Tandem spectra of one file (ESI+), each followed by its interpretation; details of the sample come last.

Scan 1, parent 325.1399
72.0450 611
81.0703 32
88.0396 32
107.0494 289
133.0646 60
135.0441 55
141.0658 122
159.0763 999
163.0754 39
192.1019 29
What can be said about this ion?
Fragments with one fitting formula: 159.0763 C6H11N2O3+, 141.0658 C6H9N2O2+, 107.0494 C7H7O+, 72.0450 C3H6NO+. Elutes at 4.9 min.

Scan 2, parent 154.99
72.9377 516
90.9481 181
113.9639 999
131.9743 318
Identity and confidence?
Likely inorganic or metal-containing ion. Elutes at 4.9 min.

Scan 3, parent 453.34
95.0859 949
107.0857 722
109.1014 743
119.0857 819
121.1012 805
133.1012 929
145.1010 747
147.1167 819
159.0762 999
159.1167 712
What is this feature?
Fragments with one fitting formula: 159.1167 C12H15+, 159.0762 C6H11N2O3+, 145.1010 C11H13+, 119.0857 C9H11+, 109.1014 C8H13+, 107.0857 C8H11+, 95.0859 C7H11+. Elutes at 4.9 min.

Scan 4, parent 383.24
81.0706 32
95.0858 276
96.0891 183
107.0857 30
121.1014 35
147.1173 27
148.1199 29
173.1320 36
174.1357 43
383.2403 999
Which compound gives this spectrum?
Fragments with one fitting formula: 173.1320 C13H17+, 107.0857 C8H11+, 95.0858 C7H11+. Elutes at 4.9 min.

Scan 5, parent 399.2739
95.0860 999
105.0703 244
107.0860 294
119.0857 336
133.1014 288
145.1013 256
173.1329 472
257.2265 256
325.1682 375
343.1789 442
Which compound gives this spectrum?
Fragments with one fitting formula: 173.1329 C13H17+, 145.1013 C11H13+, 119.0857 C9H11+, 107.0860 C8H11+, 105.0703 C8H9+, 95.0860 C7H11+. Elutes at 4.9 min.

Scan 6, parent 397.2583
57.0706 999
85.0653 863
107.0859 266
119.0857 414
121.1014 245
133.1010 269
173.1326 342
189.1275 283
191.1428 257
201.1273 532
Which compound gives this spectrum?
Fragments with one fitting formula: 173.1326 C13H17+, 119.0857 C9H11+, 107.0859 C8H11+, 85.0653 C5H9O+. Elutes at 4.9 min.

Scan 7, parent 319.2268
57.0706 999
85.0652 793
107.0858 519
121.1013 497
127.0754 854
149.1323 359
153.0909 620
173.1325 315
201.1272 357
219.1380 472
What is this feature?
Fragments with one fitting formula: 173.1325 C13H17+, 149.1323 C11H17+, 127.0754 C7H11O2+, 107.0858 C8H11+, 85.0652 C5H9O+. Elutes at 4.9 min.

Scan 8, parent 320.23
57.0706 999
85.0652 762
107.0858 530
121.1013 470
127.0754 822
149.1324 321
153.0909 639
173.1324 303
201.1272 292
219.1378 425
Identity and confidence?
Best ion formula, uncertain: C20H31O3+. What was isolated is the M+1 isotope of that ion. Elutes at 4.9 min.

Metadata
Organism: Euphorbiaceae
MS platform: Q-Exactive Plus
Preparation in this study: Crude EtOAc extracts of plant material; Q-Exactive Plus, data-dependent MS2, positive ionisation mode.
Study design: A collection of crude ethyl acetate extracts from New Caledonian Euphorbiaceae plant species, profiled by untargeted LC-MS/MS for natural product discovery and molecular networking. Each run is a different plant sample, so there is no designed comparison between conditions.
Method: Q-Exactive Plus, ddMS2, positive mode
Setting: New Caledonia
Extract: ethyl acetate
Material: plant crude extract
Data set: New Caledonian Euphorbiaceae part1
Accession: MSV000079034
